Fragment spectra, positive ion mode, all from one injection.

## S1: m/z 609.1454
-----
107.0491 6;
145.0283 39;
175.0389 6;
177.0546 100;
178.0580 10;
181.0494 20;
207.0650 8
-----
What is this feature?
Tentative composition C27H29O16+. Retention time: 2.7 min.
Fragment ions: 107.0491 = C7H7O+; 145.0283 = C9H5O2+; 175.0389 = C10H7O3+; 177.0546 = C10H9O3+; 181.0494 = C9H9O4+; 207.0650 = C11H11O4+

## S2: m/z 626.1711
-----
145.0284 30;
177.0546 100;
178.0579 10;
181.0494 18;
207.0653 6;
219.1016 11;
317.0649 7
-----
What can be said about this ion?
C27H32NO16+; most likely C27H28O16 as [M+NH4]+. No structure assigned. Retention time: 2.7 min.
Fragment ions: 145.0284 = C9H5O2+; 177.0546 = C10H9O3+; 181.0494 = C9H9O4+; 207.0653 = C11H11O4+; 219.1016 = C13H15O3+; 317.0649 = C16H13O7+

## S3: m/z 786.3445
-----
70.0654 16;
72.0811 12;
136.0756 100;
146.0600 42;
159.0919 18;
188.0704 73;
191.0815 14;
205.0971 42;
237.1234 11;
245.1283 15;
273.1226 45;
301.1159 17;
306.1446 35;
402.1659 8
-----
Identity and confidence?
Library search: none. Formula: undetermined. Fragments with one fitting formula: 159.0919 C10H11N2+, 72.0811 C4H10N+, 70.0654 C4H8N+. Often a marker: 159.0919 (tryptophan immonium), 70.0654 (proline immonium); isomers are possible. Retention time: 2.7 min.

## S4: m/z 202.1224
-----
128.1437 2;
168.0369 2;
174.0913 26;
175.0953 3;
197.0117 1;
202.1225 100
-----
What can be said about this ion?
C13H16NO+; most likely C13H15NO as [M+H]+. No structure assigned. Likely class: Quinolines and derivatives. This scan alone may not settle the call. Retention time: 2.7 min.
Structure candidates for C13H15NO [M+H]+, most likely first: 6-ethoxy-2,4-dimethylquinoline, CCOc1ccc2nc(C)cc(C)c2c1, p=0.41; not listed, p=0.59
Fragment ions: 174.0913 = C11H12NO+; 202.1225 = precursor

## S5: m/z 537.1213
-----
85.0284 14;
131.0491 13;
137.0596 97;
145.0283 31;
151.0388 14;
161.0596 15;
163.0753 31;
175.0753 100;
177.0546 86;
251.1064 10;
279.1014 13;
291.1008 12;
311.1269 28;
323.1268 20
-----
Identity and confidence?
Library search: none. Formula: undetermined. Fragments with one fitting formula: 85.0284 C4H5O2+. Retention time: 2.7 min.

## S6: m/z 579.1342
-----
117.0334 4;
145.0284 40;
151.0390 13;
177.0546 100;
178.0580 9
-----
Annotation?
Tentative composition C26H27O15+. Retention time: 2.7 min.
Fragment ions: 117.0334 = C8H5O+; 145.0284 = C9H5O2+; 151.0390 = C8H7O3+; 177.0546 = C10H9O3+

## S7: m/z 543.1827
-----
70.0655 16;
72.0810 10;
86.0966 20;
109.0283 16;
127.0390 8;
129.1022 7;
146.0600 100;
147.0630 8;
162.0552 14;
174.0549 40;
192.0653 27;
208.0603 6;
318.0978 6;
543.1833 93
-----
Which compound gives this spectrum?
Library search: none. Formula: undetermined. Fragments with one fitting formula: 129.1022 C6H13N2O+, 86.0966 C5H12N+, 72.0810 C4H10N+, 70.0655 C4H8N+. Often a marker: 86.0966 (leucine or isoleucine immonium), 70.0655 (proline immonium); isomers are possible. Retention time: 2.7 min.

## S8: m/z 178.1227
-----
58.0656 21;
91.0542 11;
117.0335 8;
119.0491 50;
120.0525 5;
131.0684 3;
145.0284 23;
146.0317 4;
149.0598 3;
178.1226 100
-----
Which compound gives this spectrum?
C11H16NO+; most likely C11H16NO as [M]+. No structure assigned. This scan alone may not settle the call. Retention time: 2.7 min.
Structure candidates for C11H16NO [M]+, most likely first: (3-formylphenyl)methyl-trimethylazanium, C[N+](C)(C)Cc1cccc(C=O)c1, p=0.23; trimethyl(phenacyl)azanium, C[N+](C)(C)CC(=O)c1ccccc1, p=0.13; (2-formylphenyl)methyl-trimethylazanium, C[N+](C)(C)Cc1ccccc1C=O, p=0.08; (4-formylphenyl)methyl-trimethylazanium, C[N+](C)(C)Cc1ccc(C=O)cc1, p=0.03; not listed, p=0.53
Fragment ions: 58.0656 = C3H8N+; 91.0542 = C7H7+; 119.0491 = C8H7O+; 178.1226 = precursor

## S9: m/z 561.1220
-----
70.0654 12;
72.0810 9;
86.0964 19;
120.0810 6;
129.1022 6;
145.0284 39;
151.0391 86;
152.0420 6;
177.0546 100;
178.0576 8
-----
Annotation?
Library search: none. Formula: undetermined. Fragments with one fitting formula: 129.1022 C6H13N2O+, 120.0810 C8H10N+, 86.0964 C5H12N+, 72.0810 C4H10N+, 70.0654 C4H8N+. Often a marker: 86.0964 (leucine or isoleucine immonium); isomers are possible. Retention time: 2.7 min.

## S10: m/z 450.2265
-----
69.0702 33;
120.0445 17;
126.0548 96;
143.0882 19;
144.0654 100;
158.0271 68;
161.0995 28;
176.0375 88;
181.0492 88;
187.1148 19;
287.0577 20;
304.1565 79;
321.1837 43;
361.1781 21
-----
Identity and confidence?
C19H36N3O7S+; most likely C19H35N3O7S as [M+H]+. No structure assigned. Retention time: 2.8 min.
Fragment ions: 69.0702 = C5H9+; 120.0445 = C7H6NO+; 126.0548 = C6H8NO2+; 143.0882 = C8H15S+; 144.0654 = C6H10NO3+; 158.0271 = C6H8NO2S+; 161.0995 = C8H17OS+; 176.0375 = C6H10NO3S+; 181.0492 = C9H9O4+; 187.1148 = C10H19OS+; 304.1565 = C14H26NO4S+; 321.1837 = C14H29N2O4S+; 361.1781 = C16H29N2O5S+

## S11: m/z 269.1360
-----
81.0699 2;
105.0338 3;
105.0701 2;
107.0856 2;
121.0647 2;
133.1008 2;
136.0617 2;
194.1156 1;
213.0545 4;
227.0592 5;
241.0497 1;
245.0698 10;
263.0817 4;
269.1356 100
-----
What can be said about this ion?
Ion formula C12H22NaO5+; adduct and structure open. This ion alone may not settle the call. Retention time: 2.8 min.

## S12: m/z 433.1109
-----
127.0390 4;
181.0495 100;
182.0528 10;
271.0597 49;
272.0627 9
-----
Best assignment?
Tentative composition C21H21O10+. This scan alone may not settle the call. Retention time: 2.8 min.
Fragment ions: 127.0390 = C6H7O3+; 181.0495 = C9H9O4+; 271.0597 = C15H11O5+

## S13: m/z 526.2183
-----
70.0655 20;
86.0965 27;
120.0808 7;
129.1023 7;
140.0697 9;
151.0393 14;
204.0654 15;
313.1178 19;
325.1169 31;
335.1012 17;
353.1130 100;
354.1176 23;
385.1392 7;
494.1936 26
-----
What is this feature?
Tentative composition C27H32N3O8+. Retention time: 2.8 min.
Fragment ions: 70.0655 = C4H8N+; 86.0965 = C5H12N+; 120.0808 = C8H10N+; 129.1023 = C6H13N2O+; 140.0697 = C7H10NO2+; 151.0393 = C8H7O3+; 204.0654 = C11H10NO3+; 313.1178 = C17H17N2O4+; 325.1169 = C18H17N2O4+; 335.1012 = C19H15N2O4+; 353.1130 = C19H17N2O5+; 385.1392 = C20H21N2O6+; 494.1936 = C26H28N3O7+

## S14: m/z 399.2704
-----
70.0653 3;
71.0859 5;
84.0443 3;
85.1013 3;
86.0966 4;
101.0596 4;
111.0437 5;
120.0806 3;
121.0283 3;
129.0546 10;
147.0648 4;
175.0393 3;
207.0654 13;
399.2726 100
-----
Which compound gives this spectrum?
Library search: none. Formula: undetermined. Fragments with one fitting formula: 120.0806 C8H10N+, 86.0966 C5H12N+, 85.1013 C6H13+, 84.0443 C4H6NO+, 71.0859 C5H11+, 70.0653 C4H8N+. Often a marker: 120.0806 (phenylalanine immonium), 86.0966 (leucine or isoleucine immonium), 84.0443 (glutamate or glutamine fragment); isomers are possible. Retention time: 2.8 min.

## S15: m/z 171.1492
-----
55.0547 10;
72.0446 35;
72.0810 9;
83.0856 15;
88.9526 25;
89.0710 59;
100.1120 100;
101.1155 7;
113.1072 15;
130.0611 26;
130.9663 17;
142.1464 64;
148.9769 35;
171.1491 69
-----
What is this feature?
C9H19N2O+; most likely C9H18N2O as [M+H]+. No structure assigned. Retention time: 2.8 min.
Structure candidates for C9H18N2O [M+H]+, most likely first: 3-Cyclohexyl-1,1-dimethylurea, CN(C)C(=O)NC1CCCCC1, p=0.32; 1-Cyclohexyl-3-ethylurea, CCNC(=O)NC1CCCCC1, p=0.04; not listed, p=0.64
Fragment ions: 55.0547 = C4H7+; 72.0446 = C3H6NO+; 72.0810 = C4H10N+; 83.0856 = C6H11+; 89.0710 = C3H9N2O+; 100.1120 = C6H14N+; 113.1072 = C6H13N2+; 171.1491 = precursor

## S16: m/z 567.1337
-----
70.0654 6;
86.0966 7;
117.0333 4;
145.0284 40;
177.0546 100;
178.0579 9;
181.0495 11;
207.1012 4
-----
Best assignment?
Tentative composition C25H27O15+. Retention time: 2.8 min.
Structure candidates for C25H26O15 [M+H]+, most likely first: COc1cc(C=CC(=O)OC(C(=O)O)C(O)C(O)C(OC(=O)c2cc(OC)c(O)c(OC)c2)C(=O)O)ccc1O (in silico), p=0.13; not listed, p=0.87
Fragment ions: 117.0333 = C8H5O+; 145.0284 = C9H5O2+; 177.0546 = C10H9O3+; 181.0495 = C9H9O4+; 207.1012 = C12H15O3+

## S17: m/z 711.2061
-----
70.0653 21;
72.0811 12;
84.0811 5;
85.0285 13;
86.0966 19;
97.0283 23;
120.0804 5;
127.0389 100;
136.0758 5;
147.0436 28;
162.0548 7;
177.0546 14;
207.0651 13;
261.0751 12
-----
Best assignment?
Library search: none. Formula: undetermined. Fragments with one fitting formula: 86.0966 C5H12N+, 85.0285 C4H5O2+, 72.0811 C4H10N+, 70.0653 C4H8N+. Often a marker: 86.0966 (leucine or isoleucine immonium), 70.0653 (proline immonium); isomers are possible. Retention time: 2.8 min.

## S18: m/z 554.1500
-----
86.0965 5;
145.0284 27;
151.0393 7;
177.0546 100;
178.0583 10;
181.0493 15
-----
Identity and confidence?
C24H28NO14+; most likely C24H24O14 as [M+NH4]+. No structure assigned. Retention time: 2.8 min.
Structure candidates for C24H24O14 [M+NH4]+, most likely first: COc1cc(C=CC(=O)OC(C(O)C(=O)O)C(O)C(OC(=O)c2ccc(O)c(OC)c2)C(=O)O)ccc1O (in silico), p=0.07; COc1cc(C=CC(=O)OC(C(=O)O)C(O)C(O)C(OC(=O)c2ccc(O)c(OC)c2)C(=O)O)ccc1O (in silico), p=0.06; not listed, p=0.87
Fragment ions: 145.0284 = C9H5O2+; 151.0393 = C8H7O3+; 177.0546 = C10H9O3+; 181.0493 = C9H9O4+

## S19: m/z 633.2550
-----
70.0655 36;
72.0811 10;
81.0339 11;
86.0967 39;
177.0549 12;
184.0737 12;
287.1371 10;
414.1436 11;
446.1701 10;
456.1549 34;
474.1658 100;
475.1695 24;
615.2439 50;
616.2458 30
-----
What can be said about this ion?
C33H37N4O9+; most likely C33H36N4O9 as [M+H]+. No structure assigned. This scan alone may not settle the call. Retention time: 2.9 min.
Fragment ions: 70.0655 = C4H8N+; 72.0811 = C4H10N+; 81.0339 = C5H5O+; 86.0967 = C5H12N+; 177.0549 = C10H9O3+; 287.1371 = C13H21NO6+•; 414.1436 = C24H20N3O4+; 446.1701 = C25H24N3O5+; 456.1549 = C26H22N3O5+; 474.1658 = C26H24N3O6+; 615.2439 = C33H35N4O8+

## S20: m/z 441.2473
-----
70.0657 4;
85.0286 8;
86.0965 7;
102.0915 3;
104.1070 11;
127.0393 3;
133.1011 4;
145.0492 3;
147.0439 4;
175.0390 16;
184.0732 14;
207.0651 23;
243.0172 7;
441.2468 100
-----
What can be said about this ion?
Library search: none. Formula: undetermined. Fragments with one fitting formula: 133.1011 C10H13+, 127.0393 C6H7O3+, 104.1070 C5H14NO+, 102.0915 C5H12NO+, 86.0965 C5H12N+, 85.0286 C4H5O2+, 70.0657 C4H8N+. Often a marker: 104.1070 (choline), 70.0657 (proline immonium); isomers are possible. Retention time: 2.9 min.

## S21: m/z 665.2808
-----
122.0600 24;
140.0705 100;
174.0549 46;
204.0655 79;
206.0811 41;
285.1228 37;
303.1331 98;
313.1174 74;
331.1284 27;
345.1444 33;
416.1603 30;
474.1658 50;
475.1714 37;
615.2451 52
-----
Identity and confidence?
Tentative composition C34H41N4O10+. Retention time: 2.9 min.
Fragment ions: 122.0600 = C7H8NO+; 140.0705 = C7H10NO2+; 174.0549 = C10H8NO2+; 204.0655 = C11H10NO3+; 206.0811 = C11H12NO3+; 285.1228 = C16H17N2O3+; 303.1331 = C16H19N2O4+; 313.1174 = C17H17N2O4+; 331.1284 = C17H19N2O5+; 345.1444 = C18H21N2O5+; 416.1603 = C24H22N3O4+; 474.1658 = C26H24N3O6+; 475.1714 = C23H27N2O9+; 615.2451 = C33H35N4O8+

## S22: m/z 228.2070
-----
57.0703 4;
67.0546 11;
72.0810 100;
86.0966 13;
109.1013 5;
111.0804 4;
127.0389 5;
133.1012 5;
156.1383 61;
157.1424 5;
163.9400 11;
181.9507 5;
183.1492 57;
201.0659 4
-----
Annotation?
Tentative composition C12H26N3O+. Retention time: 2.9 min.
Fragment ions: 57.0703 = C4H9+; 67.0546 = C5H7+; 72.0810 = C4H10N+; 86.0966 = C5H12N+; 109.1013 = C8H13+; 111.0804 = C7H11O+; 156.1383 = C9H18NO+; 183.1492 = C10H19N2O+

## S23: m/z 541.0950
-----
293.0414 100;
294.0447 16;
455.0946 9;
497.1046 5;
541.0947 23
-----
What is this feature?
[M+Na]+ of C24H22O13; probably O=C(O)CC(=O)OCC1OC(Oc2cc(O)c3c(=O)cc(-c4ccc(O)cc4)oc3c2)C(O)C(O)C1O or a near isomer. Retention time: 2.9 min.
Structure candidates for C24H22O13 [M+Na]+, most likely first: O=C(O)CC(=O)OCC1OC(Oc2cc(O)c3c(=O)cc(-c4ccc(O)cc4)oc3c2)C(O)C(O)C1O, p=0.16; Malonylgenistin, O=C(O)CC(=O)OCC1OC(Oc2cc(O)c3c(=O)c(-c4ccc(O)cc4)coc3c2)C(O)C(O)C1O, p=0.06; not listed, p=0.78
Fragment ions: 293.0414 = C15H10NaO5+; 455.0946 = C21H20NaO10+; 497.1046 = C23H22NaO11+; 541.0947 = precursor

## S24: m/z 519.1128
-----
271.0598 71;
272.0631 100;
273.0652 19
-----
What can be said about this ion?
[M+H]+ of C24H22O13; a weak lead is Malonylgenistin, O=C(O)CC(=O)OCC1OC(Oc2cc(O)c3c(=O)c(-c4ccc(O)cc4)coc3c2)C(O)C(O)C1O or something close to it. Retention time: 2.9 min.
Structure candidates, most likely first: Malonylgenistin, O=C(O)CC(=O)OCC1OC(Oc2cc(O)c3c(=O)c(-c4ccc(O)cc4)coc3c2)C(O)C(O)C1O as [M+H]+, p=0.10; Pelargonidin 3-O-(6-O-malonyl-glucoside), O=C(O)CC(=O)OCC1OC(Oc2cc3c(O)cc(O)cc3[o+]c2-c2ccc(O)cc2)C(O)C(O)C1O as [M]+, p=0.05; not listed, p=0.85
Fragment ions: 271.0598 = C15H11O5+

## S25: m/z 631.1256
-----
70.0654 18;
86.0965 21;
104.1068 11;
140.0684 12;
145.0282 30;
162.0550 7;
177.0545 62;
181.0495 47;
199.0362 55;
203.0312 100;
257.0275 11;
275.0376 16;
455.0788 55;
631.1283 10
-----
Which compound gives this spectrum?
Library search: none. Formula: undetermined. Fragments with one fitting formula: 104.1068 C5H14NO+, 86.0965 C5H12N+, 70.0654 C4H8N+. Often a marker: 70.0654 (proline immonium); isomers are possible. Retention time: 2.9 min.

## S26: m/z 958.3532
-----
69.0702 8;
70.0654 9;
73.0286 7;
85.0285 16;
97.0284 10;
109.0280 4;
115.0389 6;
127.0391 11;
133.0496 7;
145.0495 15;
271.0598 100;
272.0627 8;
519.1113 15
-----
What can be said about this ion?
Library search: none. Formula: undetermined. Fragments with one fitting formula: 127.0391 C6H7O3+, 115.0389 C5H7O3+, 85.0285 C4H5O2+, 73.0286 C3H5O2+, 70.0654 C4H8N+, 69.0702 C5H9+. Retention time: 3.0 min.

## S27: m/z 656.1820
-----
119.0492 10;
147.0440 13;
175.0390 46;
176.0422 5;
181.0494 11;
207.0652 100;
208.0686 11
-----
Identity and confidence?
C28H34NO17+; most likely C28H30O17 as [M+NH4]+. No structure assigned. Retention time: 3.0 min.
Fragment ions: 119.0492 = C8H7O+; 147.0440 = C9H7O2+; 175.0390 = C10H7O3+; 181.0494 = C9H9O4+; 207.0652 = C11H11O4+

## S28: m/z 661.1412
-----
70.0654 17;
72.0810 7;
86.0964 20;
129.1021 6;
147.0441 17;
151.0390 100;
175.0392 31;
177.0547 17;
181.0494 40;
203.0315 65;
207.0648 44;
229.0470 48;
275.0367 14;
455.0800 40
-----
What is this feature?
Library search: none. Formula: undetermined. Fragments with one fitting formula: 86.0964 C5H12N+, 72.0810 C4H10N+, 70.0654 C4H8N+. Often a marker: 86.0964 (leucine or isoleucine immonium), 70.0654 (proline immonium); isomers are possible. Retention time: 3.0 min.

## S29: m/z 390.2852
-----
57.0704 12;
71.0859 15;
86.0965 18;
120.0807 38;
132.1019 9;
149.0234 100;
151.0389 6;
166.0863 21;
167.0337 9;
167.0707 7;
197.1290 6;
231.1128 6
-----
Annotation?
Tentative composition C20H40NO6+. This scan alone may not settle the call. Retention time: 3.0 min.
Fragment ions: 57.0704 = C4H9+; 71.0859 = C5H11+; 149.0234 = C8H5O3+; 151.0389 = C8H7O3+; 166.0863 = C9H12NO2+; 167.0337 = C8H7O4+; 167.0707 = C9H11O3+

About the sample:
Organism: Mus musculus
MS platform: Q Exactive
Study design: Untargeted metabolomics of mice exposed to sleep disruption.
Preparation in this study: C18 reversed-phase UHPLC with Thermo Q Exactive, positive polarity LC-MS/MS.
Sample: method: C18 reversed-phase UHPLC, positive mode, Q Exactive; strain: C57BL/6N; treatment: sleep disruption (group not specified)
Project: ONR MouseStudy
Tags: Sleep disruption
Repository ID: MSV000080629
